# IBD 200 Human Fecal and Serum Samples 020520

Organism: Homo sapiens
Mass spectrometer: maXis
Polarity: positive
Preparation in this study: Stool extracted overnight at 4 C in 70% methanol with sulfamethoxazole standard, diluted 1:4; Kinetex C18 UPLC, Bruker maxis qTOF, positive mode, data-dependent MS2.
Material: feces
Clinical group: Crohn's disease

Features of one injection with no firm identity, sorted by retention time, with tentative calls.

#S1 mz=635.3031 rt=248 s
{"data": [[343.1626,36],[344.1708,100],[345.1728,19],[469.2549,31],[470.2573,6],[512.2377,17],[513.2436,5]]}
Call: Ion formula probably C34H43N4O8+.
Peak formulas, by exact mass: 512.2377 C27H34N3O7+ (loss of C7H9NO); 469.2549 C23H37N2O8+ (loss of C11H6N2); 344.1708 C16H26NO7+

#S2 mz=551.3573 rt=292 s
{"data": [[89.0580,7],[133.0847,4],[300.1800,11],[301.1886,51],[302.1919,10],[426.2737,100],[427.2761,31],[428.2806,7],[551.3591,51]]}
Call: Ion formula probably C32H47N4O4+.
Peak formulas, by exact mass: 551.3591 C32H47N4O4+ (precursor); 426.2737 C25H36N3O3+ (loss of C7H11NO); 300.1800 C13H24N4O4+•

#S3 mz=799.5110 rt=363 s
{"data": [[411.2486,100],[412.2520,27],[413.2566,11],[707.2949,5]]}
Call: Ion formula probably C48H72NaO8+. This scan alone may not settle the call.
Peak formulas, by exact mass: 411.2486 C24H36NaO4+

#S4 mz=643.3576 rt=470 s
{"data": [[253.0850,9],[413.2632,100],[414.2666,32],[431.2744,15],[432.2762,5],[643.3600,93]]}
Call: C38H52NaO7+; most likely C38H52O7 as [M+Na]+. No structure assigned.

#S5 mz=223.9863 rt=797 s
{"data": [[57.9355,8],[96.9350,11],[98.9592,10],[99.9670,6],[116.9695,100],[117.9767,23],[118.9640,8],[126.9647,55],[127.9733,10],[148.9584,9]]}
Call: Reads as inorganic or metal-containing ion.
